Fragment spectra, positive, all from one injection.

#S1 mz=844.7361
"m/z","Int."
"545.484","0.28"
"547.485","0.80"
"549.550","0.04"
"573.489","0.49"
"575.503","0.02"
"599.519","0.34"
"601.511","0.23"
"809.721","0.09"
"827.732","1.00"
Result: Composition C53H98NO6+; not identified further. Eluted at 1601 s.

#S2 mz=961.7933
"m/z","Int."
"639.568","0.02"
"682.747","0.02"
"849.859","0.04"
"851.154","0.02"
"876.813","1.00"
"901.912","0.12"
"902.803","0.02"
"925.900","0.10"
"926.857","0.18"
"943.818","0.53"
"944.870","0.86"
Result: Ion formula probably C61H105N2O6+. This ion alone may not settle the call. Much of the strong signal is not assigned to this ion. Eluted at 1605 s.

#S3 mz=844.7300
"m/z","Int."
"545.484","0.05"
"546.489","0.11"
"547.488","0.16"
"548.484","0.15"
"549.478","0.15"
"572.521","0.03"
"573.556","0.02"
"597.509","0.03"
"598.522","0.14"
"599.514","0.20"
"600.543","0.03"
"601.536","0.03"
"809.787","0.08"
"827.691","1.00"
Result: Ion formula probably C53H96NO6+. What was isolated is the M+2 isotope of that ion. Eluted at 1580 s.

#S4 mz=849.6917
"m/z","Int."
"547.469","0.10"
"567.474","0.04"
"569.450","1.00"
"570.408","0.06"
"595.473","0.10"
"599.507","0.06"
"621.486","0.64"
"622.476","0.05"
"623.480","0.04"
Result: Composition C53H94NaO6+; not identified further. A better scan would help confirm this. Eluted at 1603 s.

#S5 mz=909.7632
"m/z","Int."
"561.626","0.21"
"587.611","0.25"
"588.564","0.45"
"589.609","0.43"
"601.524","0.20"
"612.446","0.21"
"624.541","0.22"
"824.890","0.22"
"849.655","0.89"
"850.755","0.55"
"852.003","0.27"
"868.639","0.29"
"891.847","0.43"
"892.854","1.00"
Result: Ion formula probably C57H101N2O6+. This ion alone may not settle the call. Eluted at 1589 s.

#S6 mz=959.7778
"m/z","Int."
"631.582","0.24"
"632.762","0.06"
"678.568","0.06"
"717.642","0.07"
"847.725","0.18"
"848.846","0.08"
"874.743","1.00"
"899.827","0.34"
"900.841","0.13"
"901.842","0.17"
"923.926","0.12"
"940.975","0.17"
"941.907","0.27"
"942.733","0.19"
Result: Ion formula probably C61H103N2O6+. This ion alone may not settle the call. Eluted at 1576 s.

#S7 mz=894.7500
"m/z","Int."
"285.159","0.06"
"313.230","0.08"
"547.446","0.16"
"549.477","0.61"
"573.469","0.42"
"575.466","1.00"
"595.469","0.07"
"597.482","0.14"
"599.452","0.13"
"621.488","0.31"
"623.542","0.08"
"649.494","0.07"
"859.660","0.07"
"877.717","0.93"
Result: Ion formula probably C57H100NO6+. Likely class: Glycerolipids. Estimated probability 0.76. Eluted at 1609 s.
Fragment ions: m/z 621.488 C41H65O4+ | m/z 599.452 C37H61NO5+• | m/z 595.469 C39H63O4+ | m/z 575.466 C36H63O5+ | m/z 549.477 C34H63NO4+•

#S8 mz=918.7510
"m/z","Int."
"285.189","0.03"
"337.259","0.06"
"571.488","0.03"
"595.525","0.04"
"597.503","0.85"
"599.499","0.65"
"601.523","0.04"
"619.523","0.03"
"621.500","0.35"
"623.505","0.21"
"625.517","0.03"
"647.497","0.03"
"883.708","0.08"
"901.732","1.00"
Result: Composition C59H100NO6+; not identified further. Eluted at 1574 s.

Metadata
Species: Homo sapiens
Instrument: LTQ Velos ETD
Material: blood plasma
Clinical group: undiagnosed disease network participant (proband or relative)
Method: LC-MS/MS lipidomics, positive mode
Title: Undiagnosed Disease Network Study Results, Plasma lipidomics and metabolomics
